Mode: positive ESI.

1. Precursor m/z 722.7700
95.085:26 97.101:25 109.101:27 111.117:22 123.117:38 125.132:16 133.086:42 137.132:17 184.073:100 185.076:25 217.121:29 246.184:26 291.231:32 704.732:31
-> Fragments with one fitting formula: 125.132 C9H17+, 123.117 C9H15+, 111.117 C8H15+, 109.101 C8H13+, 97.101 C7H13+, 95.085 C7H11+. Formula: undetermined. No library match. Observed at 4176 s.

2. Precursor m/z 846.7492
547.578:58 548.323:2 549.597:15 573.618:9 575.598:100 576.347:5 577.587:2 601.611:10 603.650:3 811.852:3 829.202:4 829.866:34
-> Composition C53H100NO6+; not identified further. A better scan would help confirm this. (p = 0.95). Observed at 4179 s.

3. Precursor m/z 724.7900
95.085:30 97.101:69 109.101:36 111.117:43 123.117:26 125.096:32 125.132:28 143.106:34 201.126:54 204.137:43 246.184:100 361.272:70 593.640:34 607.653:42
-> Fragments with one fitting formula: 125.132 C9H17+, 123.117 C9H15+, 111.117 C8H15+, 109.101 C8H13+, 97.101 C7H13+, 95.085 C7H11+. Formula: undetermined. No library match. Observed at 4186 s.

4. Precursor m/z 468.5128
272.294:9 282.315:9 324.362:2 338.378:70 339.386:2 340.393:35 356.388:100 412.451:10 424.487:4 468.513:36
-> Precursor loses C4H8 to 412.451. C31H66NO+; most likely C31H66NO as [M]+. No structure assigned. (p = 0.83). Observed at 4190 s.

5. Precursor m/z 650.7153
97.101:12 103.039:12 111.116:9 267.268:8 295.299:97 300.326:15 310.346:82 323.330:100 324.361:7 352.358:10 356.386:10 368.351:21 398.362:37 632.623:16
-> Fragments with one fitting formula: 111.116 C8H15+, 103.039 C4H7O3+, 97.101 C7H13+. Formula candidates: C44H92NO+, score 0.16. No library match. Observed at 4199 s.

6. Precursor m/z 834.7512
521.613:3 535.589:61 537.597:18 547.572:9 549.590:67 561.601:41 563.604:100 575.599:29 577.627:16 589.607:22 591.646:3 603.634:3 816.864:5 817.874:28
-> Composition C52H100NO6+; not identified further. A better scan would help confirm this. Observed at 4204 s.

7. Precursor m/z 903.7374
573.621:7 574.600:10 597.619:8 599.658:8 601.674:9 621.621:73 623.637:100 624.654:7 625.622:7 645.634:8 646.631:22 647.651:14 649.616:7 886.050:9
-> C57H100NaO6+; most likely C57H100O6 as [M+Na]+. No structure assigned. A better scan would help confirm this. (p = 0.89). Observed at 4208 s.

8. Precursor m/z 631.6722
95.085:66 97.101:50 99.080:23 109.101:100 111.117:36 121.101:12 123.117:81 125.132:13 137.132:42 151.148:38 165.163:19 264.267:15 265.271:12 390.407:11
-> Best ion formula, uncertain: C44H87O+. (p = 0.59). Observed at 4211 s.

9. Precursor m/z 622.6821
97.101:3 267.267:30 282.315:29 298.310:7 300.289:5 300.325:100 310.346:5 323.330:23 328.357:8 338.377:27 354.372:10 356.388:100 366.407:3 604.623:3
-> Formula candidates: C42H88NO+, score 0.50. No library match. Observed at 4215 s.

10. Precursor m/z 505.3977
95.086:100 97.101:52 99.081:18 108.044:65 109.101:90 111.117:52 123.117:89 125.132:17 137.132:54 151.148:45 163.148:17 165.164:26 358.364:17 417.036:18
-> Fragments with one fitting formula: 165.164 C12H21+, 151.148 C11H19+, 137.132 C10H17+, 123.117 C9H15+, 111.117 C8H15+, 109.101 C8H13+, 97.101 C7H13+, 95.086 C7H11+. Formula candidates: C30H53N2O4+, score 0.35. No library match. Observed at 4217 s.

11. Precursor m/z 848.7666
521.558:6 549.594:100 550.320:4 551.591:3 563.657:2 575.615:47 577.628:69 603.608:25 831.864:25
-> C53H102NO6+; most likely C53H98O6 as [M+NH4]+. No structure assigned. A better scan would help confirm this. (p = 0.93). Observed at 4220 s.

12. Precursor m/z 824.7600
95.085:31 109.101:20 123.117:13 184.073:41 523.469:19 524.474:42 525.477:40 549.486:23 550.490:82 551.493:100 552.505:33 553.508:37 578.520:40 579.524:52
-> Fragments with one fitting formula: 123.117 C9H15+, 109.101 C8H13+, 95.085 C7H11+. Formula: undetermined. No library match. Observed at 4222 s.

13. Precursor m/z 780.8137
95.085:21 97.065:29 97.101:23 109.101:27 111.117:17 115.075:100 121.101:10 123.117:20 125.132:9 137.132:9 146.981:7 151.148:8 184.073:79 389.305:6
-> Fragments with one fitting formula: 137.132 C10H17+, 125.132 C9H17+, 123.117 C9H15+, 121.101 C9H13+, 111.117 C8H15+, 109.101 C8H13+, 97.101 C7H13+, 95.085 C7H11+. Formula: undetermined. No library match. Observed at 4228 s.

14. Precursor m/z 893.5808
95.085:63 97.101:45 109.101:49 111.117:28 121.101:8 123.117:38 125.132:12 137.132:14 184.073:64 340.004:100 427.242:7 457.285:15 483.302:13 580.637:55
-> Fragments with one fitting formula: 125.132 C9H17+, 123.117 C9H15+, 121.101 C9H13+, 111.117 C8H15+, 109.101 C8H13+, 97.101 C7H13+, 95.085 C7H11+. Formula: undetermined. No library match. Observed at 4230 s.

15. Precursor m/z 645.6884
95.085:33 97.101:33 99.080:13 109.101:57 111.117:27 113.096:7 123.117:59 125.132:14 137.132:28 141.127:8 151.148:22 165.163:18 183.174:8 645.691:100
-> Fragments with one fitting formula: 165.163 C12H21+, 151.148 C11H19+, 137.132 C10H17+, 123.117 C9H15+, 111.117 C8H15+, 109.101 C8H13+, 97.101 C7H13+, 95.085 C7H11+. Formula candidates: C45H89O+, score 0.43. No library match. Observed at 4234 s.

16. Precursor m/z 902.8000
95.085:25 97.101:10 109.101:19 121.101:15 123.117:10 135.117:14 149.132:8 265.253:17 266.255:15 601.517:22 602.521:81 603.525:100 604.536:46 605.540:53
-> Fragments with one fitting formula: 149.132 C11H17+, 135.117 C10H15+, 123.117 C9H15+, 121.101 C9H13+, 109.101 C8H13+, 97.101 C7H13+, 95.085 C7H11+. Formula: undetermined. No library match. Observed at 4235 s.

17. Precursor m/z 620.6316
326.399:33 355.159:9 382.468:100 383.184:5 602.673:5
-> Composition C41H82NO2+; not identified further. A better scan would help confirm this. Some main peaks are unassigned, so the spectrum may be mixed. Observed at 4237 s.

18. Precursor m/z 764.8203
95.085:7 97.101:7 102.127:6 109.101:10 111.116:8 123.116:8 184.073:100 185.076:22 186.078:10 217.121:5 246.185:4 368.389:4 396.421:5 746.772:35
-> Fragments with one fitting formula: 123.116 C9H15+, 111.116 C8H15+, 109.101 C8H13+, 102.127 C6H16N+, 97.101 C7H13+, 95.085 C7H11+. Formula: undetermined. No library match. Observed at 4239 s.

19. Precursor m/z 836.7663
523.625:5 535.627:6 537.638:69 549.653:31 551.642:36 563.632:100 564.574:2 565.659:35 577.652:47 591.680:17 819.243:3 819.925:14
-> Best ion formula, uncertain: C52H102NO6+. Observed at 4241 s.

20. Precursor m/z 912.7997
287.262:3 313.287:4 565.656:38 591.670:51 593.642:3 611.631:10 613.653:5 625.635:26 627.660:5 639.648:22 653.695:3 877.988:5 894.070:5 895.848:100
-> Best ion formula, uncertain: C58H106NO6+. Observed at 4250 s.

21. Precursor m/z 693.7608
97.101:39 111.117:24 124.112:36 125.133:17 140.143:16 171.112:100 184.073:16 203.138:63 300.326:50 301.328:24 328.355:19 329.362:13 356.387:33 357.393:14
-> Fragments with one fitting formula: 140.143 C9H18N+, 125.133 C9H17+, 124.112 C8H14N+, 111.117 C8H15+, 97.101 C7H13+. Formula: undetermined. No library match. Observed at 4251 s.

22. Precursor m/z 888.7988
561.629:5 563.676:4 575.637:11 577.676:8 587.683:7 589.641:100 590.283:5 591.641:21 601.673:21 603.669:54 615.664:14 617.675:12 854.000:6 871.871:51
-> Best ion formula, uncertain: C56H106NO6+. Observed at 4254 s.

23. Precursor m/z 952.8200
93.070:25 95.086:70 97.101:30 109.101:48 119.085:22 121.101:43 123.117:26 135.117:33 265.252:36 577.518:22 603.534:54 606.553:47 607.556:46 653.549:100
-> Fragments with one fitting formula: 135.117 C10H15+, 123.117 C9H15+, 121.101 C9H13+, 119.085 C9H11+, 109.101 C8H13+, 97.101 C7H13+, 95.086 C7H11+, 93.070 C7H9+. Formula: undetermined. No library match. Observed at 4254 s.

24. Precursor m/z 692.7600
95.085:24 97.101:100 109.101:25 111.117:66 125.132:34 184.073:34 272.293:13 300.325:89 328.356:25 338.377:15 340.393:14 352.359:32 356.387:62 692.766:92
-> Likely inorganic or metal-containing ion. A better scan would help confirm this. (p = 0.77). Observed at 4255 s.

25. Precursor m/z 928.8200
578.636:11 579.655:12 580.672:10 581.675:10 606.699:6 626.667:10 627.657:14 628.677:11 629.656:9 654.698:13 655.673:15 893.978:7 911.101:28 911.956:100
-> Best ion formula, uncertain: C59H108NO6+. What was isolated is the M+2 isotope of that ion. Observed at 4259 s.

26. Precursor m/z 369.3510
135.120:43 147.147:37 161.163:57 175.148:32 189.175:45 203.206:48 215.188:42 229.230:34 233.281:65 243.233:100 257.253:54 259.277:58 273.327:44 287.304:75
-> Composition C27H45+; not identified further. A better scan would help confirm this. Some main peaks are unassigned, so the spectrum may be mixed. Observed at 4260 s.

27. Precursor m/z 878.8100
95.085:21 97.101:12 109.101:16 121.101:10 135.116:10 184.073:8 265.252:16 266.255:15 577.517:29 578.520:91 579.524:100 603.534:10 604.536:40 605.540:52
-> Composition C55H108NO6+; not identified further. A better scan would help confirm this. (p = 0.95). Observed at 4265 s.

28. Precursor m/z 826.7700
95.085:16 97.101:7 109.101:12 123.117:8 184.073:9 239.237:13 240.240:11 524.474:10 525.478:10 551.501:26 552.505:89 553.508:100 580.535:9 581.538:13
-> Fragments with one fitting formula: 123.117 C9H15+, 109.101 C8H13+, 97.101 C7H13+, 95.085 C7H11+. Formula: undetermined. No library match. Observed at 4266 s.

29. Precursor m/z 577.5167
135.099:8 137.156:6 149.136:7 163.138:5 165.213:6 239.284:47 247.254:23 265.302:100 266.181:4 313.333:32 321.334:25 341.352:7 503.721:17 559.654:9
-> Composition C37H69O4+; not identified further. A better scan would help confirm this. Observed at 4269 s.

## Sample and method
Sample origin: Homo sapiens
Mass spectrometer: LTQ Orbitrap Velos
Study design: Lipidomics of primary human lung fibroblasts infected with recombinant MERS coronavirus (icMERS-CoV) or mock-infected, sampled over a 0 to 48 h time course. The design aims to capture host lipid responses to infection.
This injection: treatment: icMERS-CoV infection; time: 36 h; method: lipidomics LC-MS/MS, HSST3 column, positive mode; material: primary lung fibroblasts
Title: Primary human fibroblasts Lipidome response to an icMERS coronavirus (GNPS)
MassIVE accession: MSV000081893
